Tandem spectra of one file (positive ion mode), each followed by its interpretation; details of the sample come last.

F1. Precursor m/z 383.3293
  93.0682 10 = C7H9+
  95.0840 13 = C7H11+
  105.0679 14 = C8H9+
  107.0830 31
  109.0992 10 = C8H13+
  121.0964 14
  123.1131 11
  135.1136 12
  145.1013 10
  149.1292 21
  159.1165 12 = C12H15+
  161.1321 20 = C12H17+
  163.1468 100 = C12H19+
  164.1492 16
  173.1308 19 = C13H17+
  175.1468 22 = C13H19+
  177.1620 12 = C13H21+
  187.1472 14 = C14H19+ (C13H24O lost)
  189.1619 13 = C14H21+ (C13H22O lost)
  201.1635 11
  203.1792 11
  215.1789 27 = C16H23+ (C11H20O lost)
  219.1736 9 = C15H23O+ (C12H20 lost)
  255.2067 17 = C19H27+ (C8H16O lost)
  325.2875 9 = C24H37+ (C3H6O lost)
  365.3192 17 = C27H41+ (H2O lost)
  366.3201 9
  383.3303 11 = precursor
Likely formula C27H42O ([M+H]+, ion C27H43O+). Likely class: Steroids and steroid derivatives. Confidence 0.78. tR 7.3 min.

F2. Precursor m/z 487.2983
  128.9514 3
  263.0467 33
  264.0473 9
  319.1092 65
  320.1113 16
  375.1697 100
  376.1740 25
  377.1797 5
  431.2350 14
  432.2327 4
Tentatively CC(C)(C)c1cc2c(c(C(C)(C)C)c1)OP(=O)(O)Oc1c(cc(C(C)(C)C)cc1C(C)(C)C)C2 (C29H43O4P, [M+H]+). tR 7.5 min.

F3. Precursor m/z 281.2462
  67.0532 14 = C5H7+
  69.0685 23 = C5H9+
  79.0525 36 = C6H7+
  81.0682 76 = C6H9+
  83.0835 38 = C6H11+ (C12H22O2 lost)
  91.0527 26 = C7H7+ (C11H26O2 lost)
  93.0677 60 = C7H9+ (C11H24O2 lost)
  95.0840 100 = C7H11+ (C11H22O2 lost)
  97.0629 14 = C6H9O+ (C12H24O lost)
  97.0990 42 = C7H13+ (C11H20O2 lost)
  105.0679 37 = C8H9+ (C10H24O2 lost)
  107.0829 42
  109.0631 20 = C7H9O+ (C11H24O lost)
  109.1000 53 = C8H13+ (C10H20O2 lost)
  111.0765 12
  119.0833 35 = C9H11+ (C9H22O2 lost)
  121.0991 36 = C9H13+ (C9H20O2 lost)
  123.1149 15 = C9H15+ (C9H18O2 lost)
  133.0998 55 = C10H13+ (C8H20O2 lost)
  135.1151 31 = C10H15+ (C8H18O2 lost)
  137.0945 15 = C9H13O+ (C9H20O lost)
  137.1302 10 = C10H17+ (C8H16O2 lost)
  147.1167 34
  149.1302 22 = C11H17+ (C7H16O2 lost)
  161.1296 14
  175.1465 15
  245.2256 20 = C18H29+ (2 H2O lost)
  263.2347 15 = C18H31O+ (H2O lost)
A weak lead: FA 18:1;O, C18H34O3, [M+H-H2O]+. Confidence 0.56. tR 6.6 min.

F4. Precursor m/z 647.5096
  95.0850 5 = C7H11+
  109.0994 6 = C8H13+
  121.0992 4 = C9H13+
  123.1165 6 = C9H15+
  135.1158 6 = C10H15+
  137.1297 4
  147.1160 3
  223.1689 5 = C14H23O2+
  243.2074 6 = C18H27+
  244.2134 4
  261.2200 21 = C18H29O+
  262.2199 5
  279.2299 100 = C18H31O2+
  280.2339 22
  297.2406 26 = C18H33O3+
  298.2440 7
Ion formula probably C36H71O9+. Confidence 0.57. tR 6.0 min.

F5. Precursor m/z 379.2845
  123.0422 100 = C7H7O2+
  124.0439 8
  137.0568 5
  333.2784 11
  361.2739 11
Likely formula C23H38O4 ([M+H]+, ion C23H39O4+). Confidence 0.77. tR 7.0 min.
Chance of each structure for C23H38O4 [M+H]+: 0.13 17-(3,5-dihydroxyphenyl)heptadecanoic acid, O=C(O)CCCCCCCCCCCCCCCCc1cc(O)cc(O)c1 (in silico); 0.03 CC(CCCCCCCCCCCCCCc1cc(O)cc(O)c1)C(=O)O (in silico); 0.84 something else

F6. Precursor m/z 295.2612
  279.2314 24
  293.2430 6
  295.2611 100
Ion formula probably C19H35O2+. This scan alone may not settle the call. tR 7.4 min.

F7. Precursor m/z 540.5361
  80.9465 7
  88.0715 8
  184.8879 26
  200.9519 28
  256.2621 78 = C16H34NO+
  257.2635 11
  274.2728 5 = C16H36NO2+
  281.2928 9
  282.2773 39 = C18H36NO+
  283.2623 27 = C18H35O2+
  284.2924 33 = C18H38NO+
  285.2956 6
  299.3032 5
  302.3061 7
  311.2910 50 = C20H39O2+
  312.2959 16
  336.9313 8
  499.2754 12
  500.2843 5
  537.2466 5
  537.3477 6
  537.5770 7
  537.6165 5
  538.5964 11
  540.5341 100 = precursor
Composition C34H70NO3+; not identified further. This scan alone may not settle the call. Confidence 0.90. tR 9.6 min.

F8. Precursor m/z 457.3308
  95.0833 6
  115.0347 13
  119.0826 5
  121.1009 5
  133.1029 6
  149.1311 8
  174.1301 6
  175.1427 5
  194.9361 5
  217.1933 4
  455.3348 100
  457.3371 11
Composition C29H45O4+; not identified further. This scan alone may not settle the call. Some main peaks are unassigned, so the spectrum may be mixed. tR 7.1 min.

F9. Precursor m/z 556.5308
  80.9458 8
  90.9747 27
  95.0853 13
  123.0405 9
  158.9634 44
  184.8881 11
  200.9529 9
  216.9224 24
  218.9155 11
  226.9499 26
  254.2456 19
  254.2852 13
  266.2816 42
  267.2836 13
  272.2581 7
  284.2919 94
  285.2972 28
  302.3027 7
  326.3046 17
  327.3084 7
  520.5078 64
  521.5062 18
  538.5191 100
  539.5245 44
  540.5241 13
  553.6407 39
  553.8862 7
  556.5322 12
Composition C34H70NO4+; not identified further. This scan alone may not settle the call. tR 10.1 min.

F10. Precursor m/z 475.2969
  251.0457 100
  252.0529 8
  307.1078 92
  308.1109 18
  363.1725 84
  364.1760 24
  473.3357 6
Likely formula C28H43O4P ([M+H]+, ion C28H44O4P+). tR 7.8 min.

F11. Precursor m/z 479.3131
  91.0509 3
  109.1000 2 = C8H13+
  195.0032 3
  209.0721 2
  314.2787 2
  433.2311 4
  477.2456 3
  479.3119 100 = precursor
Composition C29H44NaO4+; not identified further. This ion alone may not settle the call. Confidence 0.93. tR 6.3 min.

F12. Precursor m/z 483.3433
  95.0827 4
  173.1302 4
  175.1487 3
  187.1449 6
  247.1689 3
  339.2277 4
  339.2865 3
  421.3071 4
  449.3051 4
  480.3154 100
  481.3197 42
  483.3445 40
Ion formula probably C29H48NaO4+. This ion alone may not settle the call. Some main peaks are unassigned, so the spectrum may be mixed. tR 6.5 min.

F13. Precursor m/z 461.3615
  95.0832 14 = C7H11+
  105.0707 13
  107.0843 22 = C8H11+
  121.0998 13 = C9H13+
  133.1006 13 = C10H13+
  135.1148 16 = C10H15+
  145.0998 15 = C11H13+
  147.1158 27 = C11H15+
  159.1148 27 = C12H15+
  161.1302 37 = C12H17+
  163.1455 15 = C12H19+
  173.1305 24 = C13H17+
  175.1470 33 = C13H19+
  177.1611 18 = C13H21+
  187.1465 20 = C14H19+
  189.1627 39 = C14H21+
  193.1568 12 = C13H21O+
  199.1468 14 = C15H19+
  201.1620 23 = C15H21+
  213.1631 13 = C16H21+
  299.2567 45 = C18H35O3+ (C11H14O lost)
  367.3012 31
  368.3039 16
  401.2054 14
  419.2163 100
  420.2197 21
  425.3389 20 = C29H45O2+ (2 H2O lost)
  443.3501 14 = C29H47O3+ (H2O lost)
Ion formula probably C29H49O4+. Confidence 0.69. tR 6.1 min.

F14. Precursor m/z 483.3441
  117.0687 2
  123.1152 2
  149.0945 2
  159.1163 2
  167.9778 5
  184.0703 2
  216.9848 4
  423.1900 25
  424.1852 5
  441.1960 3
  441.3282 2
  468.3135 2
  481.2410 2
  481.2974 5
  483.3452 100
By mass alone: 159.1163 C12H15+, 117.0687 C9H9+. No confident formula. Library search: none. tR 6.1 min.

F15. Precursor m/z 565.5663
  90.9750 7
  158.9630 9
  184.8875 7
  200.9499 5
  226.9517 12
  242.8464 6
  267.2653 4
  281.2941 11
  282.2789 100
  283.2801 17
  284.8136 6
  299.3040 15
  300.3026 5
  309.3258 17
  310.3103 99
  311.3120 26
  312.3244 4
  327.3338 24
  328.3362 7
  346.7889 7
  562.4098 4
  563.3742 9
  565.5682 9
Ion formula probably C36H73N2O2+. The call may need more than this one scan. tR 9.5 min.

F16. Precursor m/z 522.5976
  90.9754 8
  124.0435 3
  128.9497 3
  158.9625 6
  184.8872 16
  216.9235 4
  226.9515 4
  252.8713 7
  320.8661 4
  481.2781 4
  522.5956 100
Likely inorganic or metal-containing ion. Confidence 0.80. tR 9.9 min.

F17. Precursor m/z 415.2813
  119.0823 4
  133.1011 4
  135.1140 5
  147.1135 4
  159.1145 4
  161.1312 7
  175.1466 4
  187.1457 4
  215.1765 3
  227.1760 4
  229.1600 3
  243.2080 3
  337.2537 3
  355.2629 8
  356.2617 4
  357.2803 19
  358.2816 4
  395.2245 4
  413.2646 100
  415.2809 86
Composition C24H40NaO4+; not identified further. tR 5.9 min.

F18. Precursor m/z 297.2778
  67.0529 14 = C5H7+
  69.0689 45 = C5H9+
  79.0529 32 = C6H7+
  81.0686 48 = C6H9+
  83.0480 10 = C5H7O+
  83.0838 45 = C6H11+
  91.0515 12
  93.0685 54 = C7H9+
  94.0712 10
  95.0836 55 = C7H11+
  97.0633 44 = C6H9O+
  97.0997 48 = C7H13+
  107.0832 70 = C8H11+ (C11H26O2 lost)
  109.0989 30 = C8H13+ (C11H24O2 lost)
  111.0789 29 = C7H11O+ (C12H26O lost)
  111.1151 20 = C8H15+ (C11H22O2 lost)
  121.0995 90 = C9H13+ (C10H24O2 lost)
  123.1176 13
  125.0944 12 = C8H13O+ (C11H24O lost)
  135.1155 100 = C10H15+ (C9H22O2 lost)
  139.1092 18 = C9H15O+ (C10H22O lost)
  149.1308 56 = C11H17+ (C8H20O2 lost)
  153.1252 10 = C10H17O+ (C9H20O lost)
  163.1456 19 = C12H19+ (C7H18O2 lost)
  167.1405 10 = C11H19O+ (C8H18O lost)
  177.1615 26
  247.2412 41 = C18H31+ (CH6O2 lost)
  265.2503 26 = C18H33O+ (CH4O lost)
Likely formula C19H36O2 ([M+H]+, ion C19H37O2+). Likely class: Fatty Acyls. Confidence 0.83. tR 8.0 min.

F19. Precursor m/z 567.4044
  109.1003 11 = C8H13+
  111.0806 12 = C7H11O+
  123.1146 10 = C9H15+
  133.0997 14 = C10H13+
  135.1161 21 = C10H15+
  147.1158 12 = C11H15+
  149.1315 14 = C11H17+
  159.1157 9 = C12H15+
  161.1300 26 = C12H17+
  163.1471 15 = C12H19+
  177.1613 15 = C13H21+
  187.1466 13 = C14H19+
  189.1629 22 = C14H21+
  191.1783 9 = C14H23+
  201.1624 43 = C15H21+
  203.1785 47 = C15H23+
  215.1766 26 = C16H23+
  217.1930 21 = C16H25+
  219.1723 10 = C15H23O+
  227.1801 11
  229.1940 13 = C17H25+
  233.1894 9 = C16H25O+
  243.2076 11 = C18H27+
  255.2080 11 = C19H27+
  257.2280 12
  269.2279 23
  423.3615 100
  424.3654 38
Ion formula probably C36H55O5+. Confidence 0.88. tR 7.7 min.
Chance of each structure for C36H56O6 [M+H-H2O]+: 0.14 CC1=C(O)C(=O)CC(OC2CC(C)(C)CC3C4=CCC5C6(C)CCC(O)C(C)(CO)C6CCC5(C)C4(C)CCC23C)O1; 0.86 something else

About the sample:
Species: Mus musculus
Mass spectrometer: maXis
Method: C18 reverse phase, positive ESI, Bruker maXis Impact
Treatment: Salmonella infection
Extract: 50% methanol
Material: feces
Sex: female
Time: day 10
Health: healthy
Dataset: SEED - Mouse Fecal Samples
